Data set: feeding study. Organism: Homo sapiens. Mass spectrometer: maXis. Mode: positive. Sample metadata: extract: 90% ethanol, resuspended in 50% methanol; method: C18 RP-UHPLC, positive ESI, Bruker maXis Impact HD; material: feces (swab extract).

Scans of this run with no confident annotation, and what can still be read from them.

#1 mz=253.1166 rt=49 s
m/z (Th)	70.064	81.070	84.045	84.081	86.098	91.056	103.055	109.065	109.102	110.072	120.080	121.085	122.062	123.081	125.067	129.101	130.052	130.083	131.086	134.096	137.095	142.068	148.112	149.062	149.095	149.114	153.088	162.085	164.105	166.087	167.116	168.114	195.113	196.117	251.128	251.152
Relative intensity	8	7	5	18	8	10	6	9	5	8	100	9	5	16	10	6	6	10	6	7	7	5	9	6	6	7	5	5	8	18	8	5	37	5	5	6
assignment	C4H8N+	C6H9+	C4H6NO+	C5H10N+	C5H12N+	C7H7+	C8H7+	C7H9O+	C8H13+	-	C8H10N+	-	-	C8H11O+	-	-	-	-	C10H11+	C9H12N+	-	-	C10H14N+	-	-	-	C4H13N2O4+	-	-	C9H12NO2+ (C3H5NO2 lost)	-	-	C10H15N2O2+ (C2H2O2 lost)	-	-	-
Result: Best ion formula, uncertain: C12H17N2O4+. Another ion of the same compound would help confirm this. Confidence 0.70.

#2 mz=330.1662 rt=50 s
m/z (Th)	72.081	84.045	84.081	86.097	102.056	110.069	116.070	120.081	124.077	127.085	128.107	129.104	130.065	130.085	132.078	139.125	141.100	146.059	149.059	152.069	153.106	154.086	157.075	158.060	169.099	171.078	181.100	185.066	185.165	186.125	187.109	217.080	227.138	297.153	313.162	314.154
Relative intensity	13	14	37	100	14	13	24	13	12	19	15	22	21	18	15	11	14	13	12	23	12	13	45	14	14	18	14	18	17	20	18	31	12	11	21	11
assignment	C4H10N+	C4H6NO+	C5H10N+	C5H12N+	C4H8NO2+	-	-	C8H10N+	C7H10NO+	-	C7H14NO+	C6H13N2O+	C9H8N+	-	-	-	-	-	C7H7N3O+•	-	-	C8H12NO2+	-	C10H8NO+	C8H13N2O2+	C10H9N3+•	-	-	C10H21N2O+	C8H16N3O2+	C8H15N2O3+	-	C11H19N2O3+	-	-	-
Result: Best ion formula, uncertain: C14H24N3O6+. Another ion of the same compound would help confirm this. Confidence 0.75.

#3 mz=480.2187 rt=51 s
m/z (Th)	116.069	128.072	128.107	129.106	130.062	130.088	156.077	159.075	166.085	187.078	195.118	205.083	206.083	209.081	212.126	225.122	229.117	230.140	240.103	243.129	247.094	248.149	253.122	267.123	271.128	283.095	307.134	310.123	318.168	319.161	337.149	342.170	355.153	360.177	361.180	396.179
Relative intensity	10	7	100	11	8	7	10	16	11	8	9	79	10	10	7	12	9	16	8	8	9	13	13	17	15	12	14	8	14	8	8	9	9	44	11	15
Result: Precursor loses C6H10O5 to 318.168. Fragments with one fitting formula: 130.088 C6H12NO2+.

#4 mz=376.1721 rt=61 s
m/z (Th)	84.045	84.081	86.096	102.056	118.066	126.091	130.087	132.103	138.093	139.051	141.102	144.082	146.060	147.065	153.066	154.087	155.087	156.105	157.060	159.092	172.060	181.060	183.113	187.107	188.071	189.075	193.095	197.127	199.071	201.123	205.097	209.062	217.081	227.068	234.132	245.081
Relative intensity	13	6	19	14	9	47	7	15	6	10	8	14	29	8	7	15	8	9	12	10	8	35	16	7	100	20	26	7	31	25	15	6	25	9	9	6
assignment	C4H6NO+	C5H10N+	C5H12N+	C4H8NO2+	C8H8N+	C7H12NO+	C6H12NO2+	C6H14NO2+	-	C6H7N2O2+	C7H13N2O+	C10H10N+	C9H8NO+	-	C7H9N2O2+	C8H12NO2+	C12H11+	-	-	C10H11N2+	C7H10NO4+	C8H9N2O3+	C9H15N2O2+	C8H15N2O3+	C11H10NO2+	-	-	-	C8H11N2O4+	C9H17N2O3+	C11H13N2O2+	-	C8H13N2O5+	C9H11N2O5+	-	C14H13O4+
Result: Best ion formula, uncertain: C15H26N3O8+. The call may need more than this one scan. Confidence 0.66.
Chance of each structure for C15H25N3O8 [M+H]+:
Val-Glu-Glu, CC(C)C(N)C(=O)NC(CCC(=O)O)C(=O)NC(CCC(=O)O)C(=O)O, p=0.12
not listed, p=0.88

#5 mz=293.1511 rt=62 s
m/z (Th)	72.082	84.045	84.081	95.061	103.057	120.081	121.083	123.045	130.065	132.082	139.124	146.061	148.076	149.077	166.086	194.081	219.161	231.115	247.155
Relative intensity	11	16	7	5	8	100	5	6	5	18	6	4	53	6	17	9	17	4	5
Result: Ranked ion formulas (unconfirmed): C12H25N2O4S+ (score 0.14, explains 86%); C15H21N2O4+ (score 0.10, explains 74%). Fragments with one fitting formula: 139.124 C8H15N2+, 132.082 C9H10N+, 120.081 C8H10N+, 95.061 C5H7N2+, 84.081 C5H10N+, 84.045 C4H6NO+, 72.082 C4H10N+. Often a marker: 120.081 (phenylalanine immonium), 84.045 (glutamate or glutamine fragment); isomers are possible.

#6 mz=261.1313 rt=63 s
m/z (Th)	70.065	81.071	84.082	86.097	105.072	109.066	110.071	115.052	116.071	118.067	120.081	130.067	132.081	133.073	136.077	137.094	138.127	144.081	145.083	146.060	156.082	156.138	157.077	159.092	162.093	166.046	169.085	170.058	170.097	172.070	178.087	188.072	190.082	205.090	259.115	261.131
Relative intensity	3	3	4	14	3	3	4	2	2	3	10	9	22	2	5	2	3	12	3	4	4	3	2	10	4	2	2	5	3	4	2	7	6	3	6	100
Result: Fragments with one fitting formula: 136.077 C8H10NO+, 132.081 C9H10N+, 120.081 C8H10N+, 116.071 C5H10NO2+, 109.066 C7H9O+, 86.097 C5H12N+, 81.071 C6H9+, 70.065 C4H8N+. Often a marker: 136.077 (tyrosine immonium), 120.081 (phenylalanine immonium), 70.065 (proline immonium); isomers are possible.

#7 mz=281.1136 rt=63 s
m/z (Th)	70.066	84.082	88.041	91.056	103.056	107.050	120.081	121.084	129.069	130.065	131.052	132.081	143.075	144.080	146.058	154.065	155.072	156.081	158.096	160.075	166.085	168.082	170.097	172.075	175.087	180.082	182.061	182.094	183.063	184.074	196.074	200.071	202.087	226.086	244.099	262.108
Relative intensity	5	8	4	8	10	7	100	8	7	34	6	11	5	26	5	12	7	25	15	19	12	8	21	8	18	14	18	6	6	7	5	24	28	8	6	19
assignment	C4H8N+	C5H10N+	C3H6NO2+	C7H7+	C8H7+	C7H7O+	C8H10N+	-	C10H9+	C9H8N+	-	C9H10N+	-	C10H10N+	-	C11H8N+	-	C11H10N+	C11H12N+	C10H10NO+	-	C12H10N+	C12H12N+	C11H10NO+	C10H11N2O+	-	C12H8NO+ (CH9NO4 lost)	-	-	-	-	C12H10NO2+ (CH7NO3 lost)	C12H12NO2+ (CH5NO3 lost)	-	-	-
Result: Likely Asp-Phe, NC(CC(=O)O)C(=O)NC(Cc1ccccc1)C(=O)O or a close isomer (C13H16N2O5, [M+H]+). Confidence 0.76.
Chance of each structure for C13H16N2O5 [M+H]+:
Asp-Phe, NC(CC(=O)O)C(=O)NC(Cc1ccccc1)C(=O)O, p=0.45
H-phe-asp-oh, NC(Cc1ccccc1)C(=O)NC(CC(=O)O)C(=O)O, p=0.07
not listed, p=0.48

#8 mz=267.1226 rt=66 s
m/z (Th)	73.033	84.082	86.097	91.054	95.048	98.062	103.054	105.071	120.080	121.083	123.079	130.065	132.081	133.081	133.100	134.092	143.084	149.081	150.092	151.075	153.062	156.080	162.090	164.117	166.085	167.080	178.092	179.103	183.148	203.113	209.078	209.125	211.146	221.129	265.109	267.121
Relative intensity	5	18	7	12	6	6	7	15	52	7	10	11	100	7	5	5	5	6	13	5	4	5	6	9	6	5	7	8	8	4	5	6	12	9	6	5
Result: Precursor loses C6H10O5 to 105.071. Fragments with one fitting formula: 132.081 C9H10N+, 130.065 C9H8N+, 105.071 C8H9+, 103.054 C8H7+, 86.097 C5H12N+, 84.082 C5H10N+. Often a marker: 84.082 (lysine or pipecolate immonium); isomers are possible.
